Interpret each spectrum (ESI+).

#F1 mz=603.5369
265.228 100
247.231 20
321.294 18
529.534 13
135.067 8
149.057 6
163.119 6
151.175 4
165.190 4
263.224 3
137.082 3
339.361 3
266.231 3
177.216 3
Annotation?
The ion is C39H71O4+. A better scan would help confirm this. Much of the strong signal is not assigned to this ion. Eluted at 25.7 min.

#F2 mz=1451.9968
274.970 100 C3H10NaO9P2+
575.505 45
603.536 43
256.959 8 C3H8NaO8P2+
265.253 8 C18H33O+
577.522 6
601.514 5
95.086 4 C7H11+
195.002 4
849.470 3
109.101 3
121.101 3
877.506 3
135.117 3
What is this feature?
Ion C79H146NaO17P2+, likely [M+Na]+ of C79H146O17P2; structure open. Class: Glycerophospholipids. Eluted at 25.7 min.

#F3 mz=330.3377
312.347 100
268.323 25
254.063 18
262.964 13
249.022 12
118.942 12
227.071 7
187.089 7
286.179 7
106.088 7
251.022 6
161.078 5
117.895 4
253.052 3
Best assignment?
Best ion formula, uncertain: C20H44NO2+. Much of the strong signal is not assigned to this ion. Eluted at 25.7 min.

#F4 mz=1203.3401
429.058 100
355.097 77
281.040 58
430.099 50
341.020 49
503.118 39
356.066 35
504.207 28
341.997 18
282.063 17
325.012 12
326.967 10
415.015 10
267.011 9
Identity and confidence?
Likely siloxane background ion. A better scan would help confirm this. Eluted at 26.0 min.

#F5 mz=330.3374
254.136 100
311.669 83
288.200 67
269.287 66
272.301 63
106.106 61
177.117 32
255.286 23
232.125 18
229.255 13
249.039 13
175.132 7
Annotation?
Best ion formula, uncertain: C20H44NO2+. Much of the strong signal is not assigned to this ion. Eluted at 25.9 min.

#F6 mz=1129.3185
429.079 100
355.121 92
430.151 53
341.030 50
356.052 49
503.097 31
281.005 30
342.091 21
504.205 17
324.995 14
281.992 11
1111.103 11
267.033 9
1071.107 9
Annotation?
Likely siloxane background ion. A better scan would help confirm this. Eluted at 25.8 min.

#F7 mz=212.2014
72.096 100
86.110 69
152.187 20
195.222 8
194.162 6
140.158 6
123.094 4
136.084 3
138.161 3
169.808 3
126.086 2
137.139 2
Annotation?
The ion is C13H26NO+. A better scan would help confirm this. Much of the strong signal is not assigned to this ion. Eluted at 25.9 min.

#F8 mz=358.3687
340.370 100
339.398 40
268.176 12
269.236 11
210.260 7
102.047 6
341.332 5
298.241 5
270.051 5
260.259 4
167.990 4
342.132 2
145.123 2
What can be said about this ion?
Best ion formula, uncertain: C22H48NO2+. Much of the strong signal is not assigned to this ion. Eluted at 25.6 min.

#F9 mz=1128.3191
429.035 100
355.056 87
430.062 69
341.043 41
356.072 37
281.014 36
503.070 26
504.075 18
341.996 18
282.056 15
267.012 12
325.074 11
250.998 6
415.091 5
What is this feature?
Likely siloxane background ion. A better scan would help confirm this. Eluted at 25.6 min.

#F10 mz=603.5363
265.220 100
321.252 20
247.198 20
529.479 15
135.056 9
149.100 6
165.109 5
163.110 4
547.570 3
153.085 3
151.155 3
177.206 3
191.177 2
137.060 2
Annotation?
Best ion formula, uncertain: C39H71O4+. Much of the strong signal is not assigned to this ion. Eluted at 26.0 min.

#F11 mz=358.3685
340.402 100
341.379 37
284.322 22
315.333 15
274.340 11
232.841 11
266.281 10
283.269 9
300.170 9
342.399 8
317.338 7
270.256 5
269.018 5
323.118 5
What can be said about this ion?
Best ion formula, uncertain: C22H48NO2+. A better scan would help confirm this. Eluted at 25.9 min.

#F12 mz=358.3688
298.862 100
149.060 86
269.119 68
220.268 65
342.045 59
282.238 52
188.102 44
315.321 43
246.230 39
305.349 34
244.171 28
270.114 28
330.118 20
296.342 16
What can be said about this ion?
Best ion formula, uncertain: C22H48NO2+. Much of the strong signal is not assigned to this ion. Eluted at 25.8 min.

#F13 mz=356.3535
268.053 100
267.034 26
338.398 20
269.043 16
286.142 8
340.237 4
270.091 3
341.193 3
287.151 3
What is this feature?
The ion is C22H46NO2+. A better scan would help confirm this. Much of the strong signal is not assigned to this ion. Eluted at 25.7 min.

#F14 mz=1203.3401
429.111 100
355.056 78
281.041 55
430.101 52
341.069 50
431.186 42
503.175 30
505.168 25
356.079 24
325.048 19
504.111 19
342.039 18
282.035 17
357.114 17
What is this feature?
Likely siloxane background ion. A better scan would help confirm this. Eluted at 26.0 min.

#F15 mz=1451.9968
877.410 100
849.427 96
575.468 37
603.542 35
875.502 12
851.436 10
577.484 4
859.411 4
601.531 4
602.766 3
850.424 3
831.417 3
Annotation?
Best ion formula, uncertain: C79H146NaO17P2+. A better scan would help confirm this. Much of the strong signal is not assigned to this ion. Eluted at 25.7 min.

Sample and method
Sample origin: Homo sapiens
MS platform: LTQ Orbitrap Velos
Material: cells
Time: 48 h
Treatment: GFP plasmid
Strain: HEK293T
Data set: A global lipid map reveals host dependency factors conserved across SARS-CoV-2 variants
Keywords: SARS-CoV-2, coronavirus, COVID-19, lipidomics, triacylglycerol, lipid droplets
